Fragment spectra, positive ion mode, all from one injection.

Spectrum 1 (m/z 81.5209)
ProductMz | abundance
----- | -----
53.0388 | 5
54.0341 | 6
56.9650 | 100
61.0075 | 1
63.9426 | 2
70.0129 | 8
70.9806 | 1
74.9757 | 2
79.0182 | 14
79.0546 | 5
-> Unknown. Energy setting: 30.

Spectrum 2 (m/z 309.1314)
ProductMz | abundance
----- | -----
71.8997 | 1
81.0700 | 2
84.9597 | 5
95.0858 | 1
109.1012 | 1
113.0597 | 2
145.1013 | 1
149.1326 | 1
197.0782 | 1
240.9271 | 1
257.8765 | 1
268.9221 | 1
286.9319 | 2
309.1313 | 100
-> Ion formula probably C14H22NaO6+. The call may need more than this one scan. Energy setting: 40.

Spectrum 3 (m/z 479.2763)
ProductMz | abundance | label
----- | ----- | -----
73.0286 | 8 | C3H5O2+
115.0391 | 4 | 
123.0556 | 100 | C6H7N2O+
162.0553 | 7 | C9H8NO2+
178.2283 | 6 | 
207.0770 | 4 | C10H11N2O3+
232.9289 | 5 | 
258.2223 | 6 | C18H28N+
286.2170 | 17 | C19H28NO+
302.2121 | 28 | C19H28NO2+
304.2277 | 17 | C19H30NO2+
312.1966 | 4 | C20H26NO2+
330.2076 | 10 | C20H28NO3+
347.2337 | 12 | C20H31N2O3+
-> Ion formula probably C25H39N2O7+. Energy setting: 40.

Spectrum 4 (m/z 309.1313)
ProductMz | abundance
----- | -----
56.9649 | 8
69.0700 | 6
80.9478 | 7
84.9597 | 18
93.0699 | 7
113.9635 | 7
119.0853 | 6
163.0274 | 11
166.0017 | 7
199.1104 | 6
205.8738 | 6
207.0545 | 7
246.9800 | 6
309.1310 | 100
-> Fragments with one fitting formula: 119.0853 C9H11+, 93.0699 C7H9+, 69.0700 C5H9+. Energy setting: 40.

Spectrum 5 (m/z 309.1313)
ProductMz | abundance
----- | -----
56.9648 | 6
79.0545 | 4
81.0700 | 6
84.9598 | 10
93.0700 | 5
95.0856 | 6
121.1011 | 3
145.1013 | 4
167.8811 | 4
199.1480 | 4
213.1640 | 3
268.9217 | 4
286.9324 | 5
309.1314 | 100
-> Fragments with one fitting formula: 145.1013 C11H13+, 121.1011 C9H13+, 95.0856 C7H11+, 93.0700 C7H9+, 81.0700 C6H9+, 79.0545 C6H7+. Energy setting: 40.

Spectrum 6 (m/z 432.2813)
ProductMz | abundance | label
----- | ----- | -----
76.0393 | 7 | C2H6NO2+
81.0700 | 6 | C6H9+
87.0443 | 7 | C4H7O2+
89.0601 | 100 | C4H9O2+
95.0856 | 8 | C7H11+
107.0855 | 6 | C8H11+
109.1015 | 6 | C8H13+
119.0858 | 9 | C9H11+
133.0861 | 32 | C6H13O3+
147.1172 | 9 | C11H15+
161.1327 | 15 | C12H17+
256.2148 | 5 | 
306.3281 | 5 | 
326.7086 | 6 | 
-> Ion formula probably C18H42NO10+. Energy setting: 40.

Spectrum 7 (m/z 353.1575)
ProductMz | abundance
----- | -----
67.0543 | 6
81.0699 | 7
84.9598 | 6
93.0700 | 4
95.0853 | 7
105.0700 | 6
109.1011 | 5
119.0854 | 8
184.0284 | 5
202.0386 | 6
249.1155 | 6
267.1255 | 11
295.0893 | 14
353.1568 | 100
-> Ion formula probably C16H26NaO7+. Another ion of the same compound would help confirm this. Energy setting: 40.

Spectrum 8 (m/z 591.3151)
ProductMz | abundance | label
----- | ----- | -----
52.9250 | 6 | 
132.8734 | 6 | 
137.9614 | 6 | 
178.2243 | 9 | 
192.9786 | 7 | 
199.0212 | 8 | C6H8NaO6+
220.9370 | 6 | 
299.8398 | 6 | 
343.1664 | 9 | 
415.2823 | 100 | C24H40NaO4+
428.0002 | 6 | 
470.3903 | 7 | 
487.4905 | 7 | 
501.2820 | 6 | C27H42NaO7+ (loss of C3H6O3)
-> Ion formula probably C30H48NaO10+. Energy setting: 40.
Ranked candidates for C30H48O10 [M+Na]+: deoxycholoyl-24-O-(beta-glucuronate), CC(CCC(=O)OC1OC(C(=O)O)C(O)C(O)C1O)C1CCC2C3CCC4CC(O)CCC4(C)C3CC(O)C12C, p=0.11 | chenodeoxycholoyl-24-O-(beta-glucuronate), CC(CCC(=O)OC1OC(C(=O)O)C(O)C(O)C1O)C1CCC2C3C(O)CC4CC(O)CCC4(C)C3CCC12C, p=0.07 | hyodeoxycholoyl-24-O-(beta-glucuronate), CC(CCC(=O)OC1OC(C(=O)O)C(O)C(O)C1O)C1CCC2C3CC(O)C4CC(O)CCC4(C)C3CCC12C, p=0.05 | deoxycholic acid 3-glucuronide, CC(CCC(=O)O)C1CCC2C3CCC4CC(OC5OC(C(=O)O)C(O)C(O)C5O)CCC4(C)C3CC(O)C12C, p=0.05 | something else, p=0.72

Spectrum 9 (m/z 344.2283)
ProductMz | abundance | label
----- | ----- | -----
69.9301 | 2 | 
80.9478 | 5 | 
84.9598 | 7 | 
85.0285 | 5 | C4H5O2+
87.0440 | 4 | C4H7O2+
89.0599 | 100 | C4H9O2+
130.0863 | 5 | 
133.0861 | 19 | C6H13O3+
171.1172 | 2 | 
173.0136 | 13 | 
173.0786 | 3 | 
196.0294 | 6 | 
240.9098 | 7 | 
269.8970 | 3 | 
-> [M+NH4]+ of C14H30O8; best candidate, uncertain: heptaethylene glycol, OCCOCCOCCOCCOCCOCCOCCO. This scan alone may not settle the call. Energy setting: 40.
Ranked candidates for C14H30O8 [M+NH4]+: heptaethylene glycol, OCCOCCOCCOCCOCCOCCOCCO, p=0.66 | something else, p=0.34

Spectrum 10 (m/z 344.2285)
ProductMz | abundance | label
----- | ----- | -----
56.9648 | 7 | 
57.0335 | 7 | C3H5O+
57.0699 | 9 | C4H9+
69.0698 | 6 | C5H9+
74.9309 | 7 | 
79.0542 | 6 | C6H7+
84.9599 | 27 | 
85.0286 | 100 | C4H5O2+
89.0599 | 46 | C4H9O2+
148.8990 | 6 | 
157.9899 | 6 | 
172.0057 | 8 | 
173.0135 | 33 | 
210.9213 | 6 | 
-> [M+NH4]+ of C14H30O8; best candidate, uncertain: heptaethylene glycol, OCCOCCOCCOCCOCCOCCOCCO. Likely class: Organooxygen compounds. This scan alone may not settle the call. Energy setting: 60.
Ranked candidates for C14H30O8 [M+NH4]+: heptaethylene glycol, OCCOCCOCCOCCOCCOCCOCCO, p=0.66 | something else, p=0.34

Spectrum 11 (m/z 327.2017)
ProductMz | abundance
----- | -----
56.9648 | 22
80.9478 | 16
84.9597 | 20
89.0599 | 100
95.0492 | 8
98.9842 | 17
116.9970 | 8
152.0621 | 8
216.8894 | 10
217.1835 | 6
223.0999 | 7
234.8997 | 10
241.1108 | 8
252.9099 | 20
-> Likely formula C14H30O8 ([M+H]+, ion C14H31O8+). Much of the strong signal is not assigned to this ion. Energy setting: 50.

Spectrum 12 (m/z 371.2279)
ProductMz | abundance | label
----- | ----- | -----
80.9477 | 11 | 
89.0599 | 100 | C4H9O2+
113.0597 | 6 | C6H9O2+
122.0576 | 7 | 
133.0860 | 25 | C6H13O3+
184.0277 | 9 | 
202.0385 | 8 | 
202.8948 | 6 | 
220.9057 | 9 | 
230.8897 | 10 | 
248.9003 | 24 | 
249.9181 | 10 | 
266.9114 | 9 | 
267.9290 | 11 | 
-> [M+H]+ of C16H34O9; best candidate, uncertain: Octaethylene glycol, OCCOCCOCCOCCOCCOCCOCCOCCO. Energy setting: 40.
Ranked candidates for C16H34O9 [M+H]+: Octaethylene glycol, OCCOCCOCCOCCOCCOCCOCCOCCO, p=0.66 | something else, p=0.34

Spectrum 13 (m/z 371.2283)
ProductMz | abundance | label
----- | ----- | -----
80.9480 | 3 | 
87.0442 | 6 | C4H7O2+
89.0601 | 100 | C4H9O2+ (piece *CCOCCO)
93.0701 | 3 | 
98.9754 | 4 | 
101.0598 | 4 | 
107.0857 | 4 | C8H11+
110.0430 | 3 | 
111.0442 | 3 | 
133.0863 | 11 | C6H13O3+ (piece *CCOCCOCCO)
133.1014 | 3 | 
159.1171 | 4 | 
259.1704 | 3 | 
353.2478 | 3 | 
-> Likely Octaethylene glycol, OCCOCCOCCOCCOCCOCCOCCOCCO (C16H34O9, [M+H]+). Likely class: Organooxygen compounds. Energy setting: 40.
Ranked candidates for C16H34O9 [M+H]+: Octaethylene glycol, OCCOCCOCCOCCOCCOCCOCCOCCO, p=0.76 | something else, p=0.24

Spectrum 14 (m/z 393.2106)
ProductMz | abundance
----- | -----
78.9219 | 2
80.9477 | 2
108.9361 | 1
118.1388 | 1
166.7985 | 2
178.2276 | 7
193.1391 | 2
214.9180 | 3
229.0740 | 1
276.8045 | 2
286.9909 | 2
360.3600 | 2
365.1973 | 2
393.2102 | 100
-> Ion formula C16H34NaO9+; adduct and structure open. Another ion of the same compound would help confirm this. Energy setting: 40.

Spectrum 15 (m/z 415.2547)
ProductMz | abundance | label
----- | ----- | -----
69.0700 | 8 | C5H9+
73.0470 | 9 | 
80.9480 | 15 | 
81.0701 | 7 | C6H9+
89.0601 | 100 | C4H9O2+ (piece *CCOCCO)
91.0576 | 12 | 
127.8678 | 6 | 
133.0860 | 8 | C6H13O3+ (piece *CCOCCOCCO)
169.1236 | 6 | 
178.2272 | 16 | 
344.9776 | 13 | 
375.0723 | 8 | 
376.9836 | 6 | 
385.8792 | 6 | 
-> Likely Nonaethylene glycol, OCCOCCOCCOCCOCCOCCOCCOCCOCCO (C18H38O10, [M+H]+). Energy setting: 40.
Ranked candidates for C18H38O10 [M+H]+: Nonaethylene glycol, OCCOCCOCCOCCOCCOCCOCCOCCOCCO, p=0.83 | something else, p=0.17

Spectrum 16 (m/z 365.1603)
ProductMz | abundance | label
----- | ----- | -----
57.0700 | 4 | C4H9+
81.0699 | 3 | 
84.9599 | 4 | 
85.0285 | 3 | 
95.0856 | 3 | 
105.0700 | 5 | C8H9+
119.0857 | 8 | C9H11+
133.1014 | 4 | 
141.0184 | 8 | C6H5O4+
161.1328 | 100 | C12H17+
214.9185 | 3 | 
222.9003 | 3 | 
232.9288 | 3 | 
301.1337 | 5 | 
-> Ion formula probably C19H25O7+. Energy setting: 40.
Ranked candidates: CC(C)Cc1ccc(C(C)C(=O)OC2OC(C(=O)O)C(O)C(O)C2O)cc1 as [M+H-H2O]+, p=0.30 | CC(C)Cc1ccc(C(C)C(=O)OCC(O)C2OC(=O)C(O)=C2O)cc1 as [M+H]+, p=0.13 | CC(C)Cc1ccc(C(C)C(=O)OC2C(=O)C(=O)OC2C(O)CO)cc1 as [M+H]+, p=0.09 | CC(C)Cc1ccc(C(C)C(=O)OC(CO)C2OC(=O)C(O)=C2O)cc1 as [M+H]+, p=0.03 | something else, p=0.45

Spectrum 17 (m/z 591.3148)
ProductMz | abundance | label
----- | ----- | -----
61.0778 | 4 | 
85.9402 | 5 | 
100.9348 | 5 | 
120.8983 | 4 | 
131.9985 | 5 | 
159.8505 | 5 | 
161.1325 | 4 | C12H17+
182.2036 | 5 | 
199.0214 | 5 | C6H8NaO6+
376.2701 | 5 | 
415.2827 | 100 | C24H40NaO4+
416.1969 | 5 | 
434.2080 | 5 | 
447.5031 | 4 | 
-> Likely formula C30H48O10 ([M+Na]+, ion C30H48NaO10+). Energy setting: 40.
Ranked candidates for C30H48O10 [M+Na]+: chenodeoxycholoyl-24-O-(beta-glucuronate), CC(CCC(=O)OC1OC(C(=O)O)C(O)C(O)C1O)C1CCC2C3C(O)CC4CC(O)CCC4(C)C3CCC12C, p=0.11 | deoxycholoyl-24-O-(beta-glucuronate), CC(CCC(=O)OC1OC(C(=O)O)C(O)C(O)C1O)C1CCC2C3CCC4CC(O)CCC4(C)C3CC(O)C12C, p=0.07 | deoxycholic acid 3-glucuronide, CC(CCC(=O)O)C1CCC2C3CCC4CC(OC5OC(C(=O)O)C(O)C(O)C5O)CCC4(C)C3CC(O)C12C, p=0.05 | hyodeoxycholoyl-24-O-(beta-glucuronate), CC(CCC(=O)OC1OC(C(=O)O)C(O)C(O)C1O)C1CCC2C3CC(O)C4CC(O)CCC4(C)C3CCC12C, p=0.05 | something else, p=0.72

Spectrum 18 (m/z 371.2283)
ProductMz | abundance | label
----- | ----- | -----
81.0700 | 5 | C6H9+
84.9599 | 6 | 
87.0442 | 4 | 
89.0601 | 100 | C4H9O2+ (piece *CCOCCO)
91.0575 | 5 | 
93.0701 | 4 | C7H9+
95.0857 | 6 | C7H11+
98.9756 | 17 | 
116.9864 | 14 | 
119.0860 | 4 | 
133.0864 | 14 | C6H13O3+ (piece *CCOCCOCCO)
134.9964 | 7 | 
261.0412 | 4 | 
347.1890 | 4 | 
-> Likely Octaethylene glycol, OCCOCCOCCOCCOCCOCCOCCOCCO (C16H34O9, [M+H]+). Likely class: Organooxygen compounds. This scan alone may not settle the call. Energy setting: 40.
Ranked candidates for C16H34O9 [M+H]+: Octaethylene glycol, OCCOCCOCCOCCOCCOCCOCCOCCO, p=0.75 | something else, p=0.25

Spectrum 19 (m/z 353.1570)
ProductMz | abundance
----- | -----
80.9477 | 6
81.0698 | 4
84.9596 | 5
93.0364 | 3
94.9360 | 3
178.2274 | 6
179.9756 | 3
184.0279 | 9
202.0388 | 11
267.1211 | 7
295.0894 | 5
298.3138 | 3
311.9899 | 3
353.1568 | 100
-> Ion formula probably C16H26NaO7+. Another ion of the same compound would help confirm this. Energy setting: 40.

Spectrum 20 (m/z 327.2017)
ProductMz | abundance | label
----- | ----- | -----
56.9648 | 14 | 
79.0542 | 6 | C6H7+
81.0699 | 8 | C6H9+
89.0599 | 100 | C4H9O2+
91.0542 | 7 | C7H7+
95.0492 | 6 | C6H7O+
95.0855 | 6 | C7H11+
98.9842 | 7 | 
119.0853 | 7 | C9H11+
143.0852 | 7 | C11H11+
178.2258 | 12 | 
216.8892 | 8 | 
234.8997 | 6 | 
252.9101 | 14 | 
-> [M+H]+ of C14H30O8; best candidate, uncertain: heptaethylene glycol, OCCOCCOCCOCCOCCOCCOCCO. Likely class: Organooxygen compounds. Energy setting: 50.
Ranked candidates for C14H30O8 [M+H]+: heptaethylene glycol, OCCOCCOCCOCCOCCOCCOCCO, p=0.60 | something else, p=0.40

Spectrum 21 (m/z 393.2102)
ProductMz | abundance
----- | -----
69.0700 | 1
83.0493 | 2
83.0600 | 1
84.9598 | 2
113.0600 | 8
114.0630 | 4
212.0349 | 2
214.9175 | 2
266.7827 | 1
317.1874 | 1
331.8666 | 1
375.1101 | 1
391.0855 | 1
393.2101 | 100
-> Ion formula C16H34NaO9+; adduct and structure open. Another ion of the same compound would help confirm this. Energy setting: 40.

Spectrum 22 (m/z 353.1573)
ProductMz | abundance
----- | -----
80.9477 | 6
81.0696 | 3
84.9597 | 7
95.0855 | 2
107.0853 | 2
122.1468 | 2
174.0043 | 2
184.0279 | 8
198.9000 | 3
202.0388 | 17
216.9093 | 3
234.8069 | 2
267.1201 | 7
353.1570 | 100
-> Ion formula probably C16H26NaO7+. Another ion of the same compound would help confirm this. Energy setting: 40.

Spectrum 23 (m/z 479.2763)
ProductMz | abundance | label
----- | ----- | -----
123.0557 | 100 | C6H7N2O+
146.0602 | 5 | C9H8NO+
162.0552 | 6 | C9H8NO2+
207.0765 | 4 | C10H11N2O3+
258.2223 | 9 | C18H28N+
284.2018 | 5 | C19H26NO+
286.1992 | 3 | 
286.2166 | 18 | C19H28NO+
302.2119 | 20 | C19H28NO2+
304.2276 | 18 | C19H30NO2+
312.1958 | 4 | 
330.2074 | 11 | C20H28NO3+
347.2333 | 14 | C20H31N2O3+
392.1040 | 3 | 
-> Ion formula probably C25H39N2O7+. Energy setting: 40.

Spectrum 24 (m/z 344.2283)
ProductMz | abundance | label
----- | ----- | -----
80.9477 | 5 | 
84.9598 | 4 | 
85.0285 | 2 | 
87.0441 | 3 | 
89.0599 | 100 | C4H9O2+
115.0562 | 2 | 
133.0860 | 17 | C6H13O3+
173.0133 | 23 | 
173.0781 | 2 | 
192.0094 | 3 | 
204.8886 | 4 | 
222.8992 | 3 | 
240.9100 | 3 | 
271.1523 | 2 | 
-> [M+NH4]+ of C14H30O8; best candidate, uncertain: heptaethylene glycol, OCCOCCOCCOCCOCCOCCOCCO. Likely class: Organooxygen compounds. This scan alone may not settle the call. Energy setting: 40.
Ranked candidates for C14H30O8 [M+NH4]+: heptaethylene glycol, OCCOCCOCCOCCOCCOCCOCCO, p=0.66 | something else, p=0.34

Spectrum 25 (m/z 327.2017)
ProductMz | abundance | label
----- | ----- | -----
56.9648 | 5 | 
80.9477 | 6 | 
87.0440 | 5 | C4H7O2+
89.0599 | 100 | C4H9O2+
98.9841 | 5 | 
116.9971 | 5 | 
133.0857 | 9 | C6H13O3+
135.0076 | 4 | 
223.0999 | 5 | 
233.0359 | 5 | 
234.8997 | 4 | 
241.1109 | 5 | 
252.9097 | 5 | 
280.9043 | 7 | 
-> Likely formula C14H30O8 ([M+H]+, ion C14H31O8+). This scan alone may not settle the call. Energy setting: 40.
Ranked candidates for C14H30O8 [M+H]+: heptaethylene glycol, OCCOCCOCCOCCOCCOCCOCCO, p=0.35 | something else, p=0.65

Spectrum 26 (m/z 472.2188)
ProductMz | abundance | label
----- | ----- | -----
71.0858 | 7 | C5H11+
149.0237 | 64 | C8H5O3+
164.1578 | 3 | 
167.0343 | 94 | C8H7O4+
183.9724 | 5 | C2H2NO9+
196.8540 | 6 | 
200.2504 | 5 | 
267.1935 | 5 | 
279.1596 | 100 | C16H23O4+
282.9056 | 26 | 
300.9164 | 8 | 
385.3655 | 6 | 
427.8854 | 6 | 
431.1210 | 26 | 
-> Likely formula C22H30O10 ([M+NH4]+, ion C22H34NO10+). Energy setting: 20.
Ranked candidates for C22H30O10 [M+NH4]+: CCCCC(CC)COC(=O)c1ccccc1C(=O)OC1OC(C(=O)O)C(O)C(O)C1O, p=0.27 | something else, p=0.73

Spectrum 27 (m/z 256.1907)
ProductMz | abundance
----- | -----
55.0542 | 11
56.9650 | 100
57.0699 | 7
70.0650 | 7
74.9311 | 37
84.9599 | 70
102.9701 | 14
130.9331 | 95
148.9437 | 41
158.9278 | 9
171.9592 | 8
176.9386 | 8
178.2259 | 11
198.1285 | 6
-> Ion formula C14H26NO3+; adduct and structure open. This scan alone may not settle the call. Much of the strong signal is not assigned to this ion. Energy setting: 80.

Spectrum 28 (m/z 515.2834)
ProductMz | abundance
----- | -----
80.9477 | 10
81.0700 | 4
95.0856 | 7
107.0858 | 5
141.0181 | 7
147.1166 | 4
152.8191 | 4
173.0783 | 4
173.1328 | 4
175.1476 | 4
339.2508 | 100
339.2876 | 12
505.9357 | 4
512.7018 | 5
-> Losses from the precursor: C6H8O6 to 339.2508. Fragments with one fitting formula: 107.0858 C8H11+, 95.0856 C7H11+. Ranked ion formulas (unconfirmed): C24H44NaO10+ (score 0.16, explains 67%). Energy setting: 40.

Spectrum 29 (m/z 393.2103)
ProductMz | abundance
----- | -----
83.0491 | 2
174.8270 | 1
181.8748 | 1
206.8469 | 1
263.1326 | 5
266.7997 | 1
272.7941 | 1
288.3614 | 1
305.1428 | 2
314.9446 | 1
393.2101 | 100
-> Ion formula C16H34NaO9+; adduct and structure open. Another ion of the same compound would help confirm this. Energy setting: 40.

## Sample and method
Study organism: Homo sapiens
Project: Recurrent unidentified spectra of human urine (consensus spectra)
